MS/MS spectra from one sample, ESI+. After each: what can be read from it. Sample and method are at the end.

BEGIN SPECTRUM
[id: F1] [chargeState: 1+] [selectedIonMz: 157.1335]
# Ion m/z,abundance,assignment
86.0601,5,C4H8NO+ (loss of C4H9N)
98.0962,3,
110.0965,4,
113.1074,100,C6H13N2+ (loss of C2H4O)
120.0807,6,
128.1069,11,C7H14NO+ (loss of CH3N)
129.1103,6,
138.0914,12,
139.0950,3,
139.1230,10,C8H15N2+ (loss of H2O)
END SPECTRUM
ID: Likely formula C8H16N2O ([M+H]+, ion C8H17N2O+). It comes off at 45.6 min.

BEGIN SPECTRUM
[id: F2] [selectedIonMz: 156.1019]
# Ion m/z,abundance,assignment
79.0542,13,C6H7+ (loss of C2H7NO2)
86.0599,10,C4H8NO+ (loss of C4H6O)
110.0964,26,C7H12N+ (loss of CH2O2)
112.0757,18,C6H10NO+ (loss of C2H4O)
114.0662,19,
114.0913,15,C6H12NO+ (loss of C2H2O)
120.0808,34,C8H10N+ (loss of 2 H2O)
128.1070,100,C7H14NO+ (loss of CO)
137.1074,77,
138.0663,13,
138.0914,86,C8H12NO+ (loss of H2O)
138.1109,14,
139.1230,12,
156.1019,23,C8H14NO2+ (precursor)
END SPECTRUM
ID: Likely formula C8H13NO2 ([M+H]+, ion C8H14NO2+). It comes off at 45.1 min.

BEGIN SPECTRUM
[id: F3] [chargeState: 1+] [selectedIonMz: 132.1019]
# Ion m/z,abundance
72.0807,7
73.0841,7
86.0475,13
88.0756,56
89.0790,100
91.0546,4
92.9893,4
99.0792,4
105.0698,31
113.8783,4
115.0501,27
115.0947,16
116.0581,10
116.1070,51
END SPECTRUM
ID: Likely formula C6H13NO2 ([M+H]+, ion C6H14NO2+). Some main peaks are unassigned, so the spectrum may be mixed. It comes off at 45.8 min.

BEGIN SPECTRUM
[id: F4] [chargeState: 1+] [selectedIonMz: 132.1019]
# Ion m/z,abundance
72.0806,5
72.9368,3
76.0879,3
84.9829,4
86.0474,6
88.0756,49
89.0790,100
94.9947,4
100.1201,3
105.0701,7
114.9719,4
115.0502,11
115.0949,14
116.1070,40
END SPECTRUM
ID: Likely formula C6H13NO2 ([M+H]+, ion C6H14NO2+). Some main peaks are unassigned, so the spectrum may be mixed. It comes off at 43.3 min.

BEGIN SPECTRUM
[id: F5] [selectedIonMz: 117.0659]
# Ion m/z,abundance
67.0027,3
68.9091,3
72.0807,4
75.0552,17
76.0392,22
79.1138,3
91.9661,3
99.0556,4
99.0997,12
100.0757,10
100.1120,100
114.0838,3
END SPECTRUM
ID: The ion is C4H9N2O2+. Some main peaks are unassigned, so the spectrum may be mixed. It comes off at 45.2 min.

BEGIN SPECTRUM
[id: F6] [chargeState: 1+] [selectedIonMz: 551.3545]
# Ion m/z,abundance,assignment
210.1494,6,C12H20NO2+
244.2025,11,C12H26N3O2+
308.1611,24,C15H22N3O4+
336.2289,4,C18H30N3O3+
337.2127,28,C18H29N2O4+
354.2395,19,C18H32N3O4+
407.2661,8,C21H35N4O4+
424.2927,22,C21H38N5O4+
516.3193,5,C27H42N5O5+ (loss of H2O + NH3)
533.3459,23,C27H45N6O5+ (loss of H2O)
534.3297,100,C27H44N5O6+ (loss of NH3)
535.3329,9,
551.3562,17,C27H47N6O6+ (precursor)
END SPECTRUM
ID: Ion formula probably C27H47N6O6+. It comes off at 45.1 min.

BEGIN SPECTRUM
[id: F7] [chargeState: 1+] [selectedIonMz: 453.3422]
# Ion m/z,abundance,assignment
209.1663,14,
210.1503,5,C12H20NO2+
226.1929,9,
336.2304,16,
417.3255,4,
435.3360,100,C24H43N4O3+ (loss of H2O)
436.3395,16,
453.3463,80,C24H45N4O4+ (precursor)
END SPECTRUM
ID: Tentatively O=C1CCCCC(=O)NCCCCCCNC(=O)CCCCC(=O)NCCCCCCN1 (C24H44N4O4, [M+H]+). It comes off at 43.9 min.
Structure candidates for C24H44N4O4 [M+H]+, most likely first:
O=C1CCCCC(=O)NCCCCCCNC(=O)CCCCC(=O)NCCCCCCN1 (65%)
O=C1CCCCCNC(=O)CCCCCNC(=O)CCCCCNC(=O)CCCCCN1 (8%)
other (27%)

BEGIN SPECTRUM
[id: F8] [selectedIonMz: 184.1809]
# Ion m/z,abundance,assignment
96.0807,16,C6H10N+ (loss of C4H12N2)
98.0964,19,C6H12N+ (loss of C4H10N2)
113.1074,55,C6H13N2+ (loss of C4H9N)
114.0550,9,
126.0913,6,
126.1108,7,
126.1277,12,C8H16N+ (loss of C2H6N2)
139.1231,67,C8H15N2+ (loss of C2H7N)
140.1071,30,
140.1264,8,
141.1344,6,
156.1384,100,
166.1227,11,
167.1544,20,C10H19N2+ (loss of NH3)
END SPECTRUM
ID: The ion is C10H22N3+. It comes off at 43.2 min.

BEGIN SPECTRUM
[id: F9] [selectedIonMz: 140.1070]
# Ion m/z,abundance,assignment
62.0590,1,C2H8NO+ (loss of C6H6)
97.0762,1,
98.0965,4,C6H12N+ (loss of C2H2O)
111.0917,6,
112.1122,1,C7H14N+ (loss of CO)
122.0716,1,C8H10O+•
122.0963,1,C8H12N+ (loss of H2O)
124.0996,1,
140.1070,100,C8H14NO+ (precursor)
END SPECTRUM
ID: Likely formula C8H13NO ([M+H]+, ion C8H14NO+). It comes off at 45.2 min.
Structure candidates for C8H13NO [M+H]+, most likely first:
Tropinone, CN1C2CCC1CC(=O)C2 (13%)
4,4-dimethyl-3,5-dihydro-1H-azepin-2-one, CC1(C)CC=CNC(=O)C1 (5%)
other (82%)

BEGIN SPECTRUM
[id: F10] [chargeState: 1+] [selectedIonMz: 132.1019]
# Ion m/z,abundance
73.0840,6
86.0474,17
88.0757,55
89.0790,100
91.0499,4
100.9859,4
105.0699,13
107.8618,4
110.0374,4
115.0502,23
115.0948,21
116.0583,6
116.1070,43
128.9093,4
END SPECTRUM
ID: Likely formula C6H13NO2 ([M+H]+, ion C6H14NO2+). Some main peaks are unassigned, so the spectrum may be mixed. It comes off at 43.8 min.

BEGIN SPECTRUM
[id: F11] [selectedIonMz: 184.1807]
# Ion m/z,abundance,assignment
96.0808,18,C6H10N+ (loss of C4H12N2)
98.0964,26,C6H12N+ (loss of C4H10N2)
106.0369,9,
113.1073,72,C6H13N2+ (loss of C4H9N)
114.0549,12,
114.0916,7,
126.0913,6,
126.1276,8,C8H16N+ (loss of C2H6N2)
139.1230,61,C8H15N2+ (loss of C2H7N)
140.1071,34,
140.1265,7,
156.1383,100,
166.1226,14,
167.1543,22,C10H19N2+ (loss of NH3)
END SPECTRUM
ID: Ion formula probably C10H22N3+. This spectrum alone may not be enough to confirm it. It comes off at 45.9 min.

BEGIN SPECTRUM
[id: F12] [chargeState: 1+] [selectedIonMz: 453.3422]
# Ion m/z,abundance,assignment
209.1648,21,C12H21N2O+
210.1488,5,C12H20NO2+
226.1913,9,C12H24N3O+
336.2280,19,C18H30N3O3+
417.3225,5,C24H41N4O2+ (loss of 2 H2O)
435.3329,100,C24H43N4O3+ (loss of H2O)
436.3365,9,
453.3436,22,C24H45N4O4+ (precursor)
END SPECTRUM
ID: Tentatively O=C1CCCCC(=O)NCCCCCCNC(=O)CCCCC(=O)NCCCCCCN1 (C24H44N4O4, [M+H]+). Class: Lactams. It comes off at 44.7 min.
Structure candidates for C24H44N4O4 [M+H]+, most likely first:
O=C1CCCCC(=O)NCCCCCCNC(=O)CCCCC(=O)NCCCCCCN1 (65%)
O=C1CCCCCNC(=O)CCCCCNC(=O)CCCCCNC(=O)CCCCCN1 (8%)
other (27%)

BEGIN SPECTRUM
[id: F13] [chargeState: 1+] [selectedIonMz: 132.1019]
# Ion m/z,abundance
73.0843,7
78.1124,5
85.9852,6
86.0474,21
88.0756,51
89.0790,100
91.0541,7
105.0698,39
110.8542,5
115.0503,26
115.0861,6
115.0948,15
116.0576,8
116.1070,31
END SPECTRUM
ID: Likely formula C6H13NO2 ([M+H]+, ion C6H14NO2+). Some main peaks are unassigned, so the spectrum may be mixed. It comes off at 47.1 min.

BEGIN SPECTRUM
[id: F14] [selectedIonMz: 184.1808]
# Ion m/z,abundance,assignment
86.0602,4,
96.0808,12,C6H10N+ (loss of C4H12N2)
98.0965,17,C6H12N+ (loss of C4H10N2)
113.1073,54,C6H13N2+ (loss of C4H9N)
114.0550,6,
114.0912,9,
124.0760,6,
126.0915,4,
126.1276,8,C8H16N+ (loss of C2H6N2)
139.1230,51,C8H15N2+ (loss of C2H7N)
140.1070,29,
156.1383,100,
166.1227,11,
167.1544,20,C10H19N2+ (loss of NH3)
END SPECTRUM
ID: The ion is C10H22N3+. It comes off at 43.7 min.

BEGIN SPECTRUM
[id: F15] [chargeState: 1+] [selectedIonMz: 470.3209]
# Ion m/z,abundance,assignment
245.1860,4,C12H25N2O3+
337.2122,35,C18H29N2O4+
355.2227,100,C18H31N2O5+
434.3015,4,C24H40N3O4+ (loss of 2 H2O)
452.3116,76,C24H42N3O5+ (loss of H2O)
END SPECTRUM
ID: Likely formula C24H43N3O6 ([M+H]+, ion C24H44N3O6+). It comes off at 45.3 min.

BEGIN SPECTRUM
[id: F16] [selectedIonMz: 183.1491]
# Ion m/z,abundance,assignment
72.0807,29,C4H10N+
98.0965,4,C6H12N+ (loss of C4H7NO)
105.0335,67,
111.0917,9,C6H11N2+ (loss of C4H8O)
112.0757,26,C6H10NO+ (loss of C4H9N)
124.1121,10,C8H14N+ (loss of C2H5NO)
125.1074,100,C7H13N2+ (loss of C3H6O)
139.1230,97,C8H15N2+ (loss of C2H4O)
140.1070,7,C8H14NO+ (loss of C2H5N)
140.1308,62,
142.1227,4,
165.0913,5,
165.1386,35,C10H17N2+ (loss of H2O)
183.1492,79,C10H19N2O+ (precursor)
END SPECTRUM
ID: Likely formula C10H18N2O ([M+H]+, ion C10H19N2O+). It comes off at 44.2 min.

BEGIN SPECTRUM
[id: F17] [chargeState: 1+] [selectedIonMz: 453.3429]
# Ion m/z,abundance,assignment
209.1652,13,C12H21N2O+
210.1492,4,C12H20NO2+
226.1917,7,C12H24N3O+
336.2285,14,C18H30N3O3+
417.3232,3,
435.3335,100,C24H43N4O3+ (loss of H2O)
453.3440,48,C24H45N4O4+ (precursor)
END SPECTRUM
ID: Tentatively O=C1CCCCC(=O)NCCCCCCNC(=O)CCCCC(=O)NCCCCCCN1 (C24H44N4O4, [M+H]+). It comes off at 46.7 min.
Structure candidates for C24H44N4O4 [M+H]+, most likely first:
O=C1CCCCC(=O)NCCCCCCNC(=O)CCCCC(=O)NCCCCCCN1 (65%)
O=C1CCCCCNC(=O)CCCCCNC(=O)CCCCCNC(=O)CCCCCN1 (8%)
other (27%)

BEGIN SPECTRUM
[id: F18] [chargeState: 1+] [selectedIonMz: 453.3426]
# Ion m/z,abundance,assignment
209.1652,12,C12H21N2O+
210.1492,3,
226.1917,6,C12H24N3O+
336.2285,13,C18H30N3O3+
417.3232,3,
435.3335,100,C24H43N4O3+ (loss of H2O)
453.3440,48,C24H45N4O4+ (precursor)
END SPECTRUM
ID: Tentatively O=C1CCCCC(=O)NCCCCCCNC(=O)CCCCC(=O)NCCCCCCN1 (C24H44N4O4, [M+H]+). It comes off at 46.1 min.
Structure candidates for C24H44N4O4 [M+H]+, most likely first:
O=C1CCCCC(=O)NCCCCCCNC(=O)CCCCC(=O)NCCCCCCN1 (64%)
O=C1CCCCCNC(=O)CCCCCNC(=O)CCCCCNC(=O)CCCCCN1 (8%)
other (28%)

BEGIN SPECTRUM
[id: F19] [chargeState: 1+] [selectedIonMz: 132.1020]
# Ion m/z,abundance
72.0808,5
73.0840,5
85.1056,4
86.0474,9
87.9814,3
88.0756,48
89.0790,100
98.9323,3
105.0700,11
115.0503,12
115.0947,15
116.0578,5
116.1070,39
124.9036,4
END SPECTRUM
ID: Likely formula C6H13NO2 ([M+H]+, ion C6H14NO2+). Some main peaks are unassigned, so the spectrum may be mixed. It comes off at 44.4 min.

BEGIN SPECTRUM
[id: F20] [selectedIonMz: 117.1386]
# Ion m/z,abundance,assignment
75.0552,13,
76.0392,11,
100.0758,4,
100.1120,100,C6H14N+ (loss of NH3)
END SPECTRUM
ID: Ion formula probably C6H17N2+. This spectrum alone may not be enough to confirm it. It comes off at 46.1 min.
Structure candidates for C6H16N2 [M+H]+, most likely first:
1,6-Hexanediamine, NCCCCCCN (19%)
other (81%)

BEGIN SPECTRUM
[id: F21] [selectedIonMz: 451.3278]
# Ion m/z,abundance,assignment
207.1492,5,C12H19N2O+
209.1649,4,C12H21N2O+
324.2646,7,C18H34N3O2+
336.2281,7,C18H30N3O3+
337.2124,8,C18H29N2O4+
354.2388,100,C18H32N3O4+ (loss of C6H11N)
432.3051,6,
433.3175,69,C24H41N4O3+ (loss of H2O)
451.3282,39,C24H43N4O4+ (precursor)
END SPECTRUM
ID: Ion formula probably C24H43N4O4+. It comes off at 43.3 min.
Structure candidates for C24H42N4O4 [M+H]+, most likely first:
O=C1CCCCC(=O)NCCCCCCNC(=O)CCCCC(=O)NCCCCC=CN1 (in silico) (12%)
other (88%)

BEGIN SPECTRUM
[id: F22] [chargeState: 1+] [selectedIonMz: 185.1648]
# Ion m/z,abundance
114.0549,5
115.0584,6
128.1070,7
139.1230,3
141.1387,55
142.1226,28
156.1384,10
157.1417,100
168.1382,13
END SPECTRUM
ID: Ion formula probably C10H21N2O+. Some main peaks are unassigned, so the spectrum may be mixed. It comes off at 45.5 min.

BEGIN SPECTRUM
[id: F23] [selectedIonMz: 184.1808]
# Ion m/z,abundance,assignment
85.0648,6,
96.0808,14,C6H10N+ (loss of C4H12N2)
98.0965,17,C6H12N+ (loss of C4H10N2)
100.0758,8,
113.1073,100,C6H13N2+ (loss of C4H9N)
114.0915,6,
126.0908,6,
126.1278,11,C8H16N+ (loss of C2H6N2)
128.0706,6,
139.1230,60,C8H15N2+ (loss of C2H7N)
140.1071,24,
156.1382,38,
166.1227,13,
167.1543,21,C10H19N2+ (loss of NH3)
END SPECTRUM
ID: Ion formula probably C10H22N3+. This spectrum alone may not be enough to confirm it. It comes off at 47.0 min.

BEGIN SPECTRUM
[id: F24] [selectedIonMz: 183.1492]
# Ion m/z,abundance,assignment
72.0807,26,C4H10N+
105.0335,91,
111.0916,12,C6H11N2+ (loss of C4H8O)
112.0757,24,C6H10NO+ (loss of C4H9N)
124.1120,9,C8H14N+ (loss of C2H5NO)
125.1074,80,C7H13N2+ (loss of C3H6O)
126.0914,9,C7H12NO+ (loss of C3H7N)
139.1230,100,C8H15N2+ (loss of C2H4O)
140.1069,6,C8H14NO+ (loss of C2H5N)
140.1308,48,
142.1226,5,C8H16NO+ (loss of C2H3N)
155.0467,24,
165.1386,41,C10H17N2+ (loss of H2O)
183.1492,74,C10H19N2O+ (precursor)
END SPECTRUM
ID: Likely formula C10H18N2O ([M+H]+, ion C10H19N2O+). It comes off at 46.1 min.

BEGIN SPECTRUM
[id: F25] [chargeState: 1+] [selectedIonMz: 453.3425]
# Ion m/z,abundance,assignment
209.1649,24,C12H21N2O+
210.1488,5,C12H20NO2+
226.1914,8,C12H24N3O+
336.2280,17,C18H30N3O3+
417.3225,4,C24H41N4O2+ (loss of 2 H2O)
435.3329,100,C24H43N4O3+ (loss of H2O)
436.3366,6,
453.3437,12,C24H45N4O4+ (precursor)
END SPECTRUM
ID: Tentatively O=C1CCCCC(=O)NCCCCCCNC(=O)CCCCC(=O)NCCCCCCN1 (C24H44N4O4, [M+H]+). Class: Lactams. It comes off at 45.3 min.
Structure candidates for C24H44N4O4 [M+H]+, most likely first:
O=C1CCCCC(=O)NCCCCCCNC(=O)CCCCC(=O)NCCCCCCN1 (65%)
O=C1CCCCCNC(=O)CCCCCNC(=O)CCCCCNC(=O)CCCCCN1 (8%)
other (27%)

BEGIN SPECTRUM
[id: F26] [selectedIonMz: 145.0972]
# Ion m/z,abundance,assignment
59.0604,7,C2H7N2+ (loss of C4H6O2)
86.0600,11,C4H8NO+ (loss of C2H5NO)
100.1120,57,
110.0601,5,C6H8NO+ (loss of H2O + NH3)
127.0866,100,C6H11N2O+ (loss of H2O)
128.0706,9,C6H10NO2+ (loss of NH3)
128.0944,4,
128.1434,8,
END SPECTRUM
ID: Likely formula C6H12N2O2 ([M+H]+, ion C6H13N2O2+). It comes off at 45.8 min.

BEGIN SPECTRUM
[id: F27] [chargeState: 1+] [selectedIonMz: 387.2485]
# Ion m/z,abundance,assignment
337.2121,17,C18H29N2O4+ (loss of CH6O2)
338.2155,11,
355.2229,27,C18H31N2O5+ (loss of CH4O)
356.2263,14,
369.2383,100,C19H33N2O5+ (loss of H2O)
370.2418,52,
371.2330,7,
END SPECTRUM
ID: Likely formula C19H34N2O6 ([M+H]+, ion C19H35N2O6+). This scan alone may not settle the call. It comes off at 46.1 min.
Structure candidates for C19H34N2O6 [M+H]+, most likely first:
COC(=O)CCCCC(=O)NCCCCCCNC(=O)CCCCC(=O)O (in silico) (12%)
other (88%)

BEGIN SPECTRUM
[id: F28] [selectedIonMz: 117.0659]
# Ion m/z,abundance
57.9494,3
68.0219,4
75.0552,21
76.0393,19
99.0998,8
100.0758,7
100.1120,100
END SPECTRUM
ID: The ion is C4H9N2O2+. Some main peaks are unassigned, so the spectrum may be mixed. It comes off at 46.2 min.

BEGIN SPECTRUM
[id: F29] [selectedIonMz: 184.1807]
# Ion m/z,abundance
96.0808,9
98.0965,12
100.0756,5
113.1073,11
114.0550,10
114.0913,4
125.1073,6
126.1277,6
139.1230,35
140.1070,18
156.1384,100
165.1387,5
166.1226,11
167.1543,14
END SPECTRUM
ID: The ion is C10H22N3+. Some main peaks are unassigned, so the spectrum may be mixed. It comes off at 44.7 min.

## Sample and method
Source given for the study: environmental samples
Mass spectrometer: LTQ Orbitrap Velos Pro
Treatment: DBNPA biocide
Time: day 0
Setting: West Elk stream
Health: hydraulic fracturing unimpacted
Microcosm type: abiotic
Material: stream water
Title: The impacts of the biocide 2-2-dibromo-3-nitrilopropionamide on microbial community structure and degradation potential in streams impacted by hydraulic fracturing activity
